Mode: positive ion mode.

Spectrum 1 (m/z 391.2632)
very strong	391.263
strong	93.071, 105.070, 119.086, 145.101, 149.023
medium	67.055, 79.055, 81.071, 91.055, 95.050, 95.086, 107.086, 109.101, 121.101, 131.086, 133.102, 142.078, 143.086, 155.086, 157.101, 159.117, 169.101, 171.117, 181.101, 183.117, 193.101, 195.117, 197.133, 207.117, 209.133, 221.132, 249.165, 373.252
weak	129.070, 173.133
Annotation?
Candidate ion formulas, none certain: C27H35O2+ (90% of fragment height); C19H39N2O4S+ (100% of fragment height). Assuming C27H35O2+: fragment formulas: 249.165 C19H21+, 221.132 C17H17+, 209.133 C16H17+, 207.117 C16H15+, 197.133 C15H17+, 195.117 C15H15+, 193.101 C15H13+, 183.117 C14H15+, 181.101 C14H13+, 173.133 C13H17+, 171.117 C13H15+, 169.101 C13H13+, 159.117 C12H15+, 157.101 C12H13+, 155.086 C12H11+, 145.101 C11H13+, 143.086 C11H11+, 133.102 C10H13+, 131.086 C10H11+, 129.070 C10H9+, 121.101 C9H13+, 119.086 C9H11+, 109.101 C8H13+, 107.086 C8H11+, 105.070 C8H9+, 95.086 C7H11+, 95.050 C6H7O+, 93.071 C7H9+, 91.055 C7H7+, 81.071 C6H9+, 79.055 C6H7+, 67.055 C5H7+. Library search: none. Collision energy 27.5.

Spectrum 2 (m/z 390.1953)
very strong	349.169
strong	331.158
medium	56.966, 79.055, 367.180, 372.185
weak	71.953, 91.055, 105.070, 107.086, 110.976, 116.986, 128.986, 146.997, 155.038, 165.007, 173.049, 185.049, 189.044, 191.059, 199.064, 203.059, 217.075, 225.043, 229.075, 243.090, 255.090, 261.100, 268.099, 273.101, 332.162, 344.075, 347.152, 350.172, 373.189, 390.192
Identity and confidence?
Neutral losses: H2O to 372.185. Small ions: 79.055 C6H7+. No formula scored well. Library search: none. Collision energy 27.5.

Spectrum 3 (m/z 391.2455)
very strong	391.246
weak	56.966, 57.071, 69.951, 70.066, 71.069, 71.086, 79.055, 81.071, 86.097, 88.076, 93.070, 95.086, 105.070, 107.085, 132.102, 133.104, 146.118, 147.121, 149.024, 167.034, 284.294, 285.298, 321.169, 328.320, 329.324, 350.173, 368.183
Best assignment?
Small ions: 146.118 C7H16NO2+, 132.102 C6H14NO2+, 107.085 C8H11+, 105.070 C8H9+, 95.086 C7H11+, 93.070 C7H9+, 88.076 C4H10NO+, 86.097 C5H12N+, 81.071 C6H9+, 71.086 C5H11+. No formula scored well. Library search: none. Collision energy 27.5.

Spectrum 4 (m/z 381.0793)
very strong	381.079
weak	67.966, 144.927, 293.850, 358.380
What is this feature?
Likely inorganic or metal-containing ion. Confidence 0.65. Collision energy 27.5.

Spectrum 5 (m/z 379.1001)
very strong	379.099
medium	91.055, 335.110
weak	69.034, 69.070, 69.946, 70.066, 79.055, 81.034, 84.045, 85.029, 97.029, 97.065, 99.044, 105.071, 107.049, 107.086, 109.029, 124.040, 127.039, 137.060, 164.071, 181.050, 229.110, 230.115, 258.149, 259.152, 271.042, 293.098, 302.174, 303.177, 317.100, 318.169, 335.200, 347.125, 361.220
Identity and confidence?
Neutral losses: CO2 to 335.110. Small ions: 124.040 C6H6NO2+, 109.029 C6H5O2+, 107.086 C8H11+, 107.049 C7H7O+, 105.071 C8H9+, 97.065 C6H9O+, 97.029 C5H5O2+, 91.055 C7H7+, 85.029 C4H5O2+, 84.045 C4H6NO+, 81.034 C5H5O+, 79.055 C6H7+, 70.066 C4H8N+, 69.034 C4H5O+. No formula scored well. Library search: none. Collision energy 27.5.

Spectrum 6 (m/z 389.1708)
very strong	204.066 [C11H10NO3+ (loss of C9H15NO3)]
strong	172.039 [C10H6NO2+]
medium	144.044 [C9H6NO+], 357.144 [C19H21N2O5+ (loss of CH4O)]
weak	96.081, 108.081, 110.097, 116.050 [C8H6N+], 120.081, 122.060, 136.076, 137.060, 138.092, 151.039 [C8H7O3+], 162.055 [C9H8NO2+], 163.075, 166.086 [C9H12NO2+], 173.043, 205.069, 339.134, 358.147
What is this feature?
C20H25N2O6+; most likely C20H24N2O6 as [M+H]+. No structure assigned. Confidence 0.72. Collision energy 27.5.

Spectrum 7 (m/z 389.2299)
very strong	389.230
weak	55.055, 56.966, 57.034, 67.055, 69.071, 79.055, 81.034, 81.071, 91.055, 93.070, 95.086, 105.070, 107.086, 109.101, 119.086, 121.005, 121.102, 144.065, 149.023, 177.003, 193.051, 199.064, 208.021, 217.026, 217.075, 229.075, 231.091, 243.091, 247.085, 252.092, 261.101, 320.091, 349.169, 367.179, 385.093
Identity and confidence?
Tentative composition C21H34NaO5+. This spectrum alone may not be enough to confirm it. Collision energy 27.5.

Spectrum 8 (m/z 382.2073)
very strong	121.101 [C9H13+], 167.107 [C10H15O2+], 302.175, 320.186
strong	81.071 [C6H9+], 185.117 [C10H17O3+ (loss of C6H15NO6)], 220.119 [C9H18NO5+ (loss of C7H14O4)], 364.212
medium	69.034 [C4H5O+], 71.050 [C4H7O+], 85.029 [C4H5O2+], 93.071 [C7H9+], 95.086 [C7H11+], 97.065 [C6H9O+], 99.081 [C6H11O+], 123.117 [C9H15+], 125.060 [C7H9O2+], 139.112 [C9H15O+], 141.091 [C8H13O2+], 148.062, 149.096 [C10H13O+], 159.080 [C11H11O+], 177.092 [C11H13O2+], 185.083, 202.109 [C9H16NO4+ (loss of C7H16O5)], 229.108, 258.149, 273.135, 346.201
weak	57.034 [C3H5O+], 79.055 [C6H7+], 97.029 [C5H5O2+], 117.091 [C6H13O2+], 131.086 [C10H11+], 177.055 [C10H9O3+], 291.147
Identity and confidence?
The ion is C16H32NO9+. Confidence 0.93. Collision energy 27.5.

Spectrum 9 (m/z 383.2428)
very strong	67.055 [C5H7+], 109.102 [C8H13+]
strong	81.071 [C6H9+], 383.245 [C21H35O6+ (precursor)]
medium	55.055 [C4H7+], 79.055 [C6H7+], 91.055 [C7H7+], 93.070 [C7H9+], 95.086 [C7H11+], 105.070 [C8H9+], 107.086 [C8H11+], 133.101 [C10H13+], 173.117 [C9H17O3+], 291.196 [C18H27O3+ (loss of C3H8O3)], 365.233 [C21H33O5+ (loss of H2O)]
weak	57.034 [C3H5O+], 69.071 [C5H9+], 71.050 [C4H7O+], 83.086 [C6H11+], 95.050 [C6H7O+], 97.065 [C6H9O+], 107.050 [C7H7O+], 117.070 [C9H9+], 119.086 [C9H11+], 121.065 [C8H9O+], 121.101 [C9H13+], 123.081 [C8H11O+], 129.070 [C10H9+], 131.086 [C10H11+], 137.060 [C8H9O2+], 137.096 [C9H13O+], 145.101 [C11H13+], 147.081, 149.096 [C10H13O+], 161.096 [C11H13O+], 273.186 [C18H25O2+ (loss of C3H10O4)]
What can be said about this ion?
Tentative composition C21H35O6+. This spectrum alone may not be enough to confirm it. Confidence 0.56. Collision energy 27.5.

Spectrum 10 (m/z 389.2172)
very strong	124.076
strong	209.154 [C13H21O2+ (loss of C6H12O6)]
medium	85.029 [C4H5O2+], 95.050 [C6H7O+], 96.081, 97.065 [C6H9O+], 107.086 [C8H11+], 109.065 [C7H9O+], 121.102 [C9H13+], 122.060, 123.064, 133.101 [C10H13+], 191.143 [C13H19O+ (loss of C6H14O7)], 227.164 [C13H23O3+ (loss of C6H10O5)]
weak	67.055 [C5H7+], 69.034 [C4H5O+], 69.071 [C5H9+], 79.055 [C6H7+], 81.058, 81.071 [C6H9+], 83.050 [C5H7O+], 86.097, 91.055 [C7H7+], 93.070 [C7H9+], 94.066, 95.086 [C7H11+], 99.045 [C5H7O2+], 105.070 [C8H9+], 109.101 [C8H13+], 115.076 [C6H11O2+], 119.086 [C9H11+], 127.039 [C6H7O3+], 147.117 [C11H15+], 153.091 [C9H13O2+], 163.148 [C12H19+], 173.132 [C13H17+]
What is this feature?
C19H33O8+; most likely C19H32O8 as [M+H]+. No structure assigned. Confidence 0.94. Collision energy 27.5.

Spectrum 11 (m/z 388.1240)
very strong	122.060 [C7H8NO+]
medium	67.055 [C5H7+], 94.066 [C6H8N+]
weak	81.034, 85.029, 123.064
Annotation?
C16H22NO10+; most likely C16H21NO10 as [M+H]+. No structure assigned. Confidence 0.89. Collision energy 27.5.

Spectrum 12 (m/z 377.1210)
very strong	377.119 [C17H22NaO8+ (precursor)]
medium	69.915
weak	57.034 [C3H5O+], 67.055 [C5H7+], 69.034 [C4H5O+], 69.071 [C5H9+], 79.055 [C6H7+], 81.034 [C5H5O+], 81.071 [C6H9+], 84.045, 85.029 [C4H5O2+], 98.976, 99.045 [C5H7O2+], 105.070 [C8H9+], 107.086 [C8H11+], 109.028 [C6H5O2+], 111.081 [C7H11O+], 117.070 [C9H9+], 119.085 [C9H11+], 127.039 [C6H7O3+], 131.086 [C10H11+], 137.060 [C8H9O2+], 145.101 [C11H13+], 147.117 [C11H15+], 157.101 [C12H13+], 159.116 [C12H15+], 187.111 [C13H15O+ (loss of C4H7NaO7)], 197.130, 201.127, 219.017, 237.028, 248.127, 255.137 [C15H20NaO2+ (loss of C2H2O6)], 273.147, 335.101, 359.150
Identity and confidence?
Tentative composition C17H22NaO8+. Confidence 0.57. Collision energy 27.5.

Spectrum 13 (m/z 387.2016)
very strong	95.050 [C6H7O+]
strong	72.082, 225.149 [C13H21O3+ (loss of C6H10O5)]
medium	69.034 [C4H5O+], 85.029 [C4H5O2+], 97.029 [C5H5O2+], 127.039 [C6H7O3+], 147.044 [C9H7O2+], 151.075 [C9H11O2+], 169.086 [C9H13O3+], 189.125, 207.138 [C13H19O2+ (loss of C6H12O6)]
weak	55.055 [C4H7+], 67.055 [C5H7+], 70.066, 79.055 [C6H7+], 81.034 [C5H5O+], 81.071 [C6H9+], 83.050 [C5H7O+], 91.055 [C7H7+], 93.071 [C7H9+], 95.086 [C7H11+], 99.045 [C5H7O2+], 105.071 [C8H9+], 107.086 [C8H11+], 109.065 [C7H9O+], 109.102 [C8H13+], 113.060, 115.039 [C5H7O3+], 119.086 [C9H11+], 122.060, 123.081 [C8H11O+], 171.150, 195.139 [C12H19O2+ (loss of C7H12O6)], 199.145, 343.137
What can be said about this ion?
C19H31O8+; most likely C19H30O8 as [M+H]+. No structure assigned. Confidence 0.82. Collision energy 27.5.

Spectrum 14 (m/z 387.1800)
very strong	151.075 [C9H11O2+]
medium	177.091 [C11H13O2+]
weak	79.055, 91.055, 107.050 [C7H7O+], 108.058, 121.065, 135.044, 136.052, 137.060, 145.065, 146.073, 147.080, 149.060, 152.079, 163.075, 165.055, 165.091, 179.071, 189.091, 191.070, 193.087, 215.106, 278.130, 288.113, 305.117, 309.149, 319.133 [C21H19O3+ (loss of CH8O3)], 320.140, 337.144, 351.159, 363.055, 369.170 [C22H25O5+ (loss of H2O)], 381.065, 387.180 [C22H27O6+ (precursor)]
Best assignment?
[M+H]+ of C22H26O6; best candidate, uncertain: Arctigenin methyl ether, COc1ccc(CC2COC(=O)C2Cc2ccc(OC)c(OC)c2)cc1OC. Confidence 0.53. Collision energy 27.5.
Ranked candidates for C22H26O6 [M+H]+: 53% Arctigenin methyl ether, COc1ccc(CC2COC(=O)C2Cc2ccc(OC)c(OC)c2)cc1OC; 47% not listed

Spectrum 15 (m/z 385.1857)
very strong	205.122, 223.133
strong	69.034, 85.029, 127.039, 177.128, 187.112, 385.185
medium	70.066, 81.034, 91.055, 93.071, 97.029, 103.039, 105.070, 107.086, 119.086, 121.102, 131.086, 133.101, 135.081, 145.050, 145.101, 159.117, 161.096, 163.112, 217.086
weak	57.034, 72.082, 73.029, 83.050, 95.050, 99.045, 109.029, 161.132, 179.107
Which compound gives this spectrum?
Neutral losses: C6H10O5 to 223.133, C6H12O6 to 205.122. Small ions: 163.112 C11H15O+, 159.117 C12H15+, 145.101 C11H13+, 135.081 C9H11O+, 133.101 C10H13+, 131.086 C10H11+, 127.039 C6H7O3+, 121.102 C9H13+, 119.086 C9H11+, 109.029 C6H5O2+, 107.086 C8H11+, 105.070 C8H9+, 103.039 C4H7O3+, 99.045 C5H7O2+, 97.029 C5H5O2+, 95.050 C6H7O+, 93.071 C7H9+, 91.055 C7H7+, 85.029 C4H5O2+, 83.050 C5H7O+, 81.034 C5H5O+, 73.029 C3H5O2+. No formula scored well. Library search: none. Collision energy 27.5.

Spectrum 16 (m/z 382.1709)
very strong	220.118 [C9H18NO5+ (loss of C6H10O5)]
strong	90.056 [C3H8NO2+]
medium	184.097 [C9H14NO3+ (loss of C6H14O7)], 202.107 [C9H16NO4+ (loss of C6H12O6)]
weak	57.034, 57.071, 59.050, 61.029, 67.055, 69.034, 69.071, 70.029, 72.045 [C3H6NO+], 73.029, 81.034, 85.029 [C4H5O2+], 85.065 [C5H9O+], 86.097, 87.081, 95.050, 96.081, 97.029, 98.024 [C4H4NO2+], 99.081, 100.040, 103.076, 105.070, 113.060, 116.035 [C4H6NO3+], 124.076 [C7H10NO+], 127.039, 142.086, 160.097, 163.039, 166.086, 174.113
Which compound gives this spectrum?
[M+H]+ of C15H27NO10; a weak lead is CC(C)(COC1OC(CO)C(O)C(O)C1O)C(O)C(=O)NCCC(=O)O or something close to it. Confidence 0.67. Collision energy 27.5.
Ranked candidates for C15H27NO10 [M+H]+: 23% CC(C)(COC1OC(CO)C(O)C(O)C1O)C(O)C(=O)NCCC(=O)O; 77% not listed

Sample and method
Study organism: Musa balbisiana
Instrument: Q Exactive
Project: Reference metabolome of Musa balbisiana, several tissues, redundant spectra removed
